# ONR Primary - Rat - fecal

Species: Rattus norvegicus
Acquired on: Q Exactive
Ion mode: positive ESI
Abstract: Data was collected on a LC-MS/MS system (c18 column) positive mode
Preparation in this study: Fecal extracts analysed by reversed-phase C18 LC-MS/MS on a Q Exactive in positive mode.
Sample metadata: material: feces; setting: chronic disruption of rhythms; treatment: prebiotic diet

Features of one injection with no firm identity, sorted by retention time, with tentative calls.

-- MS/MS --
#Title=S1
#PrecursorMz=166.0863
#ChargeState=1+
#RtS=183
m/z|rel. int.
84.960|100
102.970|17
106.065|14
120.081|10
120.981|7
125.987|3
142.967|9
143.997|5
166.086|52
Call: The ion is C9H12NO2+. Some main peaks are unassigned, so the spectrum may be mixed.

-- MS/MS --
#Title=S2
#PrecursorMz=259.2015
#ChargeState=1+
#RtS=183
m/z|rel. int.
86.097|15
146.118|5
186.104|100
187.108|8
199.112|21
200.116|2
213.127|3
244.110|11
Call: Ion C13H27N2O3+, likely [M+H]+ of C13H26N2O3; structure open. Some main peaks are unassigned, so the spectrum may be mixed.

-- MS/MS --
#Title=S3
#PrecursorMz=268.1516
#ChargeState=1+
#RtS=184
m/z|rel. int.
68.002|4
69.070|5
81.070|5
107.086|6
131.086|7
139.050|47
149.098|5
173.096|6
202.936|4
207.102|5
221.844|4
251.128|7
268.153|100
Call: The ion is C12H23NNaO4+. Another ion of the same compound would help confirm this.

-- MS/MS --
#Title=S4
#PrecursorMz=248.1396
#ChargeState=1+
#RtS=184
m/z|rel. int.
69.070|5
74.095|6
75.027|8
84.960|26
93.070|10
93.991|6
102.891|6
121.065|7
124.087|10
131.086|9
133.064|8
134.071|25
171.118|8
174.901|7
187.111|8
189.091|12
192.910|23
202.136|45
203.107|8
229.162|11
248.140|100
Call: Best ion formula, uncertain: C13H18N3O2+. This scan alone may not settle the call.

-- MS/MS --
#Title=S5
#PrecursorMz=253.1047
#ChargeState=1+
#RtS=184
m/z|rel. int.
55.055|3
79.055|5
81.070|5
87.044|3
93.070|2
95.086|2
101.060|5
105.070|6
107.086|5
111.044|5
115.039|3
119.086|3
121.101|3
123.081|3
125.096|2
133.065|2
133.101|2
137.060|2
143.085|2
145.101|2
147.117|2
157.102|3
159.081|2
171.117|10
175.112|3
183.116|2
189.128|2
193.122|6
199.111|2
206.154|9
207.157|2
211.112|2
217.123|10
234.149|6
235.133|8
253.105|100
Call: The ion is C11H18NaO5+. Another ion of the same compound would help confirm this.
Peak formulas, by exact mass: 55.055 C4H7+; 79.055 C6H7+; 81.070 C6H9+; 87.044 C4H7O2+; 93.070 C7H9+; 95.086 C7H11+; 101.060 C5H9O2+; 105.070 C8H9+; 107.086 C8H11+; 111.044 C6H7O2+; 115.039 C5H7O3+; 119.086 C9H11+; 121.101 C9H13+; 123.081 C8H11O+; 125.096 C8H13O+; 133.065 C9H9O+; 133.101 C10H13+; 137.060 C8H9O2+; 159.081 C11H11O+ (H7NaO4 lost); 253.105 precursor

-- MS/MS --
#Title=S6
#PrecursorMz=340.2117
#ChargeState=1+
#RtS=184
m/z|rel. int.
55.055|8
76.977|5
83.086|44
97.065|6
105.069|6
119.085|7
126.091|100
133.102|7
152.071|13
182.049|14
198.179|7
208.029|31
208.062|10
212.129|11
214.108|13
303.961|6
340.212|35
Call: Best ion formula, uncertain: C18H30NO5+.
Peak formulas, by exact mass: 55.055 C4H7+; 83.086 C6H11+; 97.065 C6H9O+; 119.085 C9H11+; 126.091 C7H12NO+; 133.102 C10H13+; 152.071 C8H10NO2+; 212.129 C11H18NO3+; 214.108 C10H16NO4+; 340.212 precursor
Structure candidates for C18H29NO5 [M+H]+, most likely first: 7% CC(O)C(C(=O)O)N(C(=O)C1CCCCC1)C(=O)C1CCCCC1 (in silico); 3% CCC(OC1CCCCC1)C(=O)N1CC2COCCC2(C(=O)O)C1; 90% not listed

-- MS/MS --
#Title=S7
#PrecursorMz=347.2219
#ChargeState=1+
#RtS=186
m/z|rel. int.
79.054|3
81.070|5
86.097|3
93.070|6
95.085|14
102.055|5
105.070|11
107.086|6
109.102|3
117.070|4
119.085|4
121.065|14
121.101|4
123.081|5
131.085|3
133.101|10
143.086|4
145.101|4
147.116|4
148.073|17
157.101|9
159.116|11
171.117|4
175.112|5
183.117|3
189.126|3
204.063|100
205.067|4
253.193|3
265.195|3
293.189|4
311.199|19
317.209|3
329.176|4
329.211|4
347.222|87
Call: Ion C21H31O4+, likely [M+H]+ of C21H30O4; structure open.

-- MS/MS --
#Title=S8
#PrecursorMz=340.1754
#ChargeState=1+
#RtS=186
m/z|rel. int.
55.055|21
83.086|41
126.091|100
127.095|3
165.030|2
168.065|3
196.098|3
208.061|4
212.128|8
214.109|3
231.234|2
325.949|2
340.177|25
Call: Best ion formula, uncertain: C17H26NO6+.
Peak formulas, by exact mass: 55.055 C4H7+; 83.086 C6H11+; 126.091 C7H12NO+; 212.128 C11H18NO3+; 340.177 precursor
